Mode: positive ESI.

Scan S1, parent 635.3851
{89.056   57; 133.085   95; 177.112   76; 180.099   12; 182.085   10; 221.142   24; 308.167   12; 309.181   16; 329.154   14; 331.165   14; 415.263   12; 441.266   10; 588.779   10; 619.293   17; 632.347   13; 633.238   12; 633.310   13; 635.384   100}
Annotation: Likely HO-PEG14-OH, OCCOCCOCCOCCOCCOCCOCCOCCOCCOCCOCCOCCOCCOCCO (C28H58O15, [M+H]+). Confidence 0.85. Elutes at 2.7 min.
Fragment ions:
- 133.085 C6H13O3+ (piece *CCOCCOCCO)
- 177.112 C8H17O4+ (piece *CCOCCOCCOCCO)
- 309.181 C21H25O2+
- 329.154 C23H21O2+
- 441.266 C20H41O10+ (piece *CCOCCOCCOCCOCCOCCOCCOCCOCCOCCO)
- 635.384 C28H59O15+ precursor
Candidates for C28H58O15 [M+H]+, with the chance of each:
- HO-PEG14-OH, OCCOCCOCCOCCOCCOCCOCCOCCOCCOCCOCCOCCOCCOCCO (0.85)
- not listed (0.15)

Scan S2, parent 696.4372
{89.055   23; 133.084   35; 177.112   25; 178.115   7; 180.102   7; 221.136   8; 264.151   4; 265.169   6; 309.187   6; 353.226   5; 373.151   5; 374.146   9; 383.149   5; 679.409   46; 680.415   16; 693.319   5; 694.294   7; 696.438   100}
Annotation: HO-PEG15-OH, OCCOCCOCCOCCOCCOCCOCCOCCOCCOCCOCCOCCOCCOCCOCCO; C30H62O16, [M+NH4]+. No standard was run. Elutes at 2.7 min.

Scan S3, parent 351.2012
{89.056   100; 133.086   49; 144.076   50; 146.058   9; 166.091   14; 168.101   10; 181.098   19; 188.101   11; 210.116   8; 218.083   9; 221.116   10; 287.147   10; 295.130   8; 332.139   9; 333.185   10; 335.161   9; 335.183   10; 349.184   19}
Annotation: Fragments with one fitting formula: 144.076 C5H10N3O2+, 133.086 C6H13O3+. Commonly read as 133.086 (polyethylene glycol unit), though other structures fit. Elutes at 2.7 min.

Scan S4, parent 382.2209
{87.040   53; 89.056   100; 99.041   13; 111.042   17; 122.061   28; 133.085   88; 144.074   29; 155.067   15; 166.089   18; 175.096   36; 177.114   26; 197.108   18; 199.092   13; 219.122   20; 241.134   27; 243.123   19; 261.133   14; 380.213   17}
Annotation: Fragments with one fitting formula: 122.061 C7H8NO+. Elutes at 2.7 min.

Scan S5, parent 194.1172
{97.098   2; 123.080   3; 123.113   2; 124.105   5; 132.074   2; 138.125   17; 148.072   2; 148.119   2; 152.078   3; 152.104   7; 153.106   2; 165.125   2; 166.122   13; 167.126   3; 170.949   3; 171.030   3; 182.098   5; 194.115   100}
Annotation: Ion formula C11H16NO2+; adduct and structure open. Elutes at 2.7 min.

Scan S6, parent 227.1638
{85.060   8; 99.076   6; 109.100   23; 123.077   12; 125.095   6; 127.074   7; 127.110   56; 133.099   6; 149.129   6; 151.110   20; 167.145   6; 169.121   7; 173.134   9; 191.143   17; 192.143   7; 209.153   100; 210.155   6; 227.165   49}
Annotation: C13H23O3+; most likely C13H22O3 as [M+H]+. No structure assigned. Confidence 0.87. Elutes at 2.7 min.
Fragment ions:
- 109.100 C8H13+
- 125.095 C8H13O+
- 127.074 C7H11O2+
- 127.110 C8H15O+
- 151.110 C10H15O+ (C3H8O2 lost)
- 169.121 C10H17O2+ (C3H6O lost)
- 191.143 C13H19O+ (2 H2O lost)
- 209.153 C13H21O2+ (H2O lost)
- 227.165 C13H23O3+ precursor
Candidates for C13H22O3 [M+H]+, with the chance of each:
- 6,6-dimethyl-2,5,10-undecanetrione, CC(=O)CCCC(C)(C)C(=O)CCC(C)=O (0.19)
- not listed (0.81)

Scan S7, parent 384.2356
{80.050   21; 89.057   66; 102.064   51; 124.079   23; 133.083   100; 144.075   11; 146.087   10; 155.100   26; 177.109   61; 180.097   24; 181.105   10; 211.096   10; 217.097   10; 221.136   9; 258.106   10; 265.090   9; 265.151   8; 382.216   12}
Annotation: Ion formula C18H35NNaO6+; adduct and structure open. This ion alone may not settle the call. Elutes at 2.8 min.

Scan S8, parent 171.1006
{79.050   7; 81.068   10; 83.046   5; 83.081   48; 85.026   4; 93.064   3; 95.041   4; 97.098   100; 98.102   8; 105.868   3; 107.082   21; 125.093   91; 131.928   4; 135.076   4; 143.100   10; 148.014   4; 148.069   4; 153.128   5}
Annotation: Ion formula C9H15O3+; adduct and structure open. A better scan would help confirm this. Much of the strong signal is not assigned to this ion. Elutes at 2.8 min.

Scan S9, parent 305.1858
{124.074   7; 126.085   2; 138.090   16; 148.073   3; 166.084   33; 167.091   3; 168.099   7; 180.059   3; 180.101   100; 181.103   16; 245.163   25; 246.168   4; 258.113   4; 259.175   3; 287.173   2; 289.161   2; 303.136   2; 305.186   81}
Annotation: Tentative composition C17H25N2O3+. A better scan would help confirm this. Confidence 0.73. Elutes at 2.8 min.
Fragment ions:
- 124.074 C7H10NO+
- 138.090 C8H12NO+
- 180.101 C10H14NO2+
- 245.163 C15H21N2O+ (C2H4O2 lost)
- 305.186 C17H25N2O3+ precursor

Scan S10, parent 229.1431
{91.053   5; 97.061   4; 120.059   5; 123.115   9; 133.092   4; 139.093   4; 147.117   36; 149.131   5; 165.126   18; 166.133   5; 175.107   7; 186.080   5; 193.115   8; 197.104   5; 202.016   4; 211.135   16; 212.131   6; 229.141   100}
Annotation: C12H21O4+; most likely C12H20O4 as [M+H]+. No structure assigned. Elutes at 2.8 min.

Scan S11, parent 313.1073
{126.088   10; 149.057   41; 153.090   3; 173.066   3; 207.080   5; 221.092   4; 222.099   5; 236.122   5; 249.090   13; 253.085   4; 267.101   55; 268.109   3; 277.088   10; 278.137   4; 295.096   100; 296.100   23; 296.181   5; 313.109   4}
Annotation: C18H17O5+; most likely C18H16O5 as [M+H]+. No structure assigned. A better scan would help confirm this. Confidence 0.74. Elutes at 2.8 min.
Fragment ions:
- 207.080 C15H11O+
- 249.090 C17H13O2+ (CH2O2 + H2O lost)
- 267.101 C17H15O3+ (CH2O2 lost)
- 295.096 C18H15O4+ (H2O lost)
- 313.109 C18H17O5+ precursor

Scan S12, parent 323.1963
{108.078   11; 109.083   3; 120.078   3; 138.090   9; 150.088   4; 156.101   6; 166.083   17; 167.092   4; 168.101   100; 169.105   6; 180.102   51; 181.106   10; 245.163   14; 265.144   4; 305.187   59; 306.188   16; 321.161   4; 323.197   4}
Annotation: Tentative composition C17H27N2O4+. Confidence 0.64. Elutes at 2.9 min.
Fragment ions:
- 156.101 C8H14NO2+
- 168.101 C9H14NO2+
- 180.102 C10H14NO2+
- 245.163 C15H21N2O+ (C2H6O3 lost)
- 305.187 C17H25N2O3+ (H2O lost)
- 323.197 C17H27N2O4+ precursor

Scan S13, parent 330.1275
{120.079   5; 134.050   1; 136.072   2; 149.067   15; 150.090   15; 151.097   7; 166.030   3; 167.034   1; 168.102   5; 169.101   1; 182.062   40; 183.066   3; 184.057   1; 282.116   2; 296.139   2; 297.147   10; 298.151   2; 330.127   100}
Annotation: C17H20N3O2S+; most likely C17H19N3O2S as [M+H]+. No structure assigned. Confidence 0.78. Elutes at 2.9 min.
Fragment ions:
- 150.090 C9H12NO+
- 151.097 C9H13NO+•
- 166.030 C8H8NOS+
- 168.102 C9H14NO2+
- 182.062 C9H12NOS+
- 297.147 C17H19N3O2+•
- 330.127 C17H20N3O2S+ precursor

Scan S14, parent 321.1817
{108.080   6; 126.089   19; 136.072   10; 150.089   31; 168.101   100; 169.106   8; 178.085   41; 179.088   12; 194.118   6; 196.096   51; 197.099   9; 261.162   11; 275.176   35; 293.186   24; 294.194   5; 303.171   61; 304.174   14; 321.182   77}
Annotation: Neutral losses: H2O to 303.171, CO to 293.186, CH2O2 to 275.176. Candidate ion formulas, none certain: C17H25N2O4+ 0.78. The first would be C17H24N2O4 as [M+H]+. Assuming C17H25N2O4+: fragment formulas: 303.171 C17H23N2O3+, 293.186 C16H25N2O3+, 275.176 C16H23N2O2+, 196.096 C10H14NO3+, 194.118 C11H16NO2+, 178.085 C10H12NO2+, 168.101 C9H14NO2+, 108.080 C7H10N+. Elutes at 3.0 min.

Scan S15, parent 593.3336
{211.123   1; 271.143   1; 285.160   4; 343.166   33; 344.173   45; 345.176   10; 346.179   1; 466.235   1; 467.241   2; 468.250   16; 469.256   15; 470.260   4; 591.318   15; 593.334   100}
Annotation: C33H45N4O6+; most likely C33H44N4O6 as [M+H]+. No structure assigned. Confidence 0.88. Elutes at 3.0 min.
Fragment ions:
- 285.160 C17H21N2O2+
- 344.173 C22H22N3O+
- 469.256 C28H37O6+
- 593.334 C33H45N4O6+ precursor
Candidates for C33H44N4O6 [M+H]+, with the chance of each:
- CCC1=C(C)C(=O)NC1CC1=NC(=Cc2[nH]c(CC3NC(=O)C(CC)C3C)c(C)c2CCC(=O)O)C(CCC(=O)O)=C1C (in silico) (0.12)
- CCC=C(C)C(Cc1[nH]c(C=C2N=C(CC3NC(=O)C(C)=C3CC)C(C)=C2CCC(=O)O)c(CCC(=O)O)c1C)NC=O (0.04)
- not listed (0.84)

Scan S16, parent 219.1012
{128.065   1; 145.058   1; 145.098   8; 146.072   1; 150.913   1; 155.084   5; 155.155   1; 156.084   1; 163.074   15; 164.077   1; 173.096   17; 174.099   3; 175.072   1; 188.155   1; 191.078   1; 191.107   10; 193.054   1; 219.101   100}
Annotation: Ion formula C13H15O3+; adduct and structure open. A better scan would help confirm this. Confidence 0.97. Elutes at 3.1 min.
Fragment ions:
- 155.084 C12H11+ (CH2O2 + H2O lost)
- 163.074 C10H11O2+ (C3H4O lost)
- 173.096 C12H13O+ (CH2O2 lost)
- 191.107 C12H15O2+ (CO lost)
- 219.101 C13H15O3+ precursor

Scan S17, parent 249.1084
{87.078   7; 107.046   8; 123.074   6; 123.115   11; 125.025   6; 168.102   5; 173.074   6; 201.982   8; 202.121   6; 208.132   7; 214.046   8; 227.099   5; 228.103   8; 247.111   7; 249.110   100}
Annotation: Ion formula C12H18NaO4+; adduct and structure open. This ion alone may not settle the call. Elutes at 3.2 min.

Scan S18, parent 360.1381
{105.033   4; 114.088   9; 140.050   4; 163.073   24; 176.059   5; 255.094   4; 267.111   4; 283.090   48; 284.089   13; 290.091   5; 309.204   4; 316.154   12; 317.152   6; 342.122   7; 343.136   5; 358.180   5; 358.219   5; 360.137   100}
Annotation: Tentative composition C18H22N3O3S+. Confidence 0.53. Elutes at 3.2 min.
Fragment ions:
- 105.033 C7H5O+
- 163.073 C8H9N3O+•
- 255.094 C15H15N2S+
- 267.111 C16H15N2O2+ (C2H7NOS lost)
- 283.090 C16H15N2OS+ (C2H7NO2 lost)
- 360.137 C18H22N3O3S+ precursor

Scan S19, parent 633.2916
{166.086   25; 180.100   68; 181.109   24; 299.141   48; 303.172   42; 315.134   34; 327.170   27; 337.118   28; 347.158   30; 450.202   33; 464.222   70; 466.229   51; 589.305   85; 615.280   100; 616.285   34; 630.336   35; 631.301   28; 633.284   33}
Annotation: Tentative composition C34H41N4O8+. Confidence 0.55. Elutes at 3.2 min.
Fragment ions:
- 166.086 C9H12NO2+
- 181.109 C8H13N4O+
- 299.141 C22H19O+
- 315.134 C17H19N2O4+
- 327.170 C19H23N2O3+
- 337.118 C19H17N2O4+
- 347.158 C18H23N2O5+
- 464.222 C31H30NO3+
- 615.280 C34H39N4O7+ (H2O lost)
- 633.284 C34H41N4O8+ precursor

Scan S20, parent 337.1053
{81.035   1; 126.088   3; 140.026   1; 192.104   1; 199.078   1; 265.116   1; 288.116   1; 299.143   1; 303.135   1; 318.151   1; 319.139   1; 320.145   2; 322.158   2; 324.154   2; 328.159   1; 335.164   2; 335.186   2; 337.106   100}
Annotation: Tentative composition C18H18NaO5+. This ion alone may not settle the call. Elutes at 3.2 min.

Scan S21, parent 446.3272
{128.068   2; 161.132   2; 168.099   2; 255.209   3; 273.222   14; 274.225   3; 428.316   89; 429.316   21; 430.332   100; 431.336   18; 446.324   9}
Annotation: Ion formula C27H44NO4+; adduct and structure open. Elutes at 3.2 min.

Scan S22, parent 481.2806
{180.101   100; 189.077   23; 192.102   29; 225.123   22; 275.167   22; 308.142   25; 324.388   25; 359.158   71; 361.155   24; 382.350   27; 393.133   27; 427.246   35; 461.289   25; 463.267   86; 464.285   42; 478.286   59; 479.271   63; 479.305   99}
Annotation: Tentative composition C26H41O8+. A better scan would help confirm this. Elutes at 3.2 min.

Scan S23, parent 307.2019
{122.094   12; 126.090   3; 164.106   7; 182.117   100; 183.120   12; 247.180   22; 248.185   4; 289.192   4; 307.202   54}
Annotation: C17H27N2O3+; most likely C17H26N2O3 as [M+H]+. No structure assigned. Confidence 0.81. Elutes at 3.2 min.
Fragment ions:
- 164.106 C10H14NO+
- 182.117 C10H16NO2+
- 247.180 C15H23N2O+ (C2H4O2 lost)
- 289.192 C17H25N2O2+ (H2O lost)
- 307.202 C17H27N2O3+ precursor

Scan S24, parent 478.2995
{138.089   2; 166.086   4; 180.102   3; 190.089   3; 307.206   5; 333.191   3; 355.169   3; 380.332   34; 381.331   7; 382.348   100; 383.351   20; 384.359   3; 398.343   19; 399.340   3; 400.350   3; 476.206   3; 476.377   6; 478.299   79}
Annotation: Neutral losses: SO3 to 398.343. Candidate ion formulas, none certain: C27H44NO4S+ 0.14. Elutes at 3.3 min.

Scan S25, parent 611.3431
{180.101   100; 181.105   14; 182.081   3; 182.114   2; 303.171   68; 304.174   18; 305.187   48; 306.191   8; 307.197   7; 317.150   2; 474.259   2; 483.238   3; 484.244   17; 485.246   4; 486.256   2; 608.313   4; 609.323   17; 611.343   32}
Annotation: C33H47N4O7+; most likely C33H46N4O7 as [M+H]+. No structure assigned. Confidence 0.81. Elutes at 3.3 min.
Fragment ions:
- 180.101 C10H14NO2+
- 303.171 C17H23N2O3+
- 307.197 C12H27N4O5+
- 611.343 C33H47N4O7+ precursor

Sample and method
Organism or sample type: Homo sapiens
Mass spectrometer: maXis
Study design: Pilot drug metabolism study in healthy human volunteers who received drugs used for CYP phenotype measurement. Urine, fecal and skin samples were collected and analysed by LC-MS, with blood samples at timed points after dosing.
Clinical group: healthy
Material: feces
Dataset: DrugMetabolism
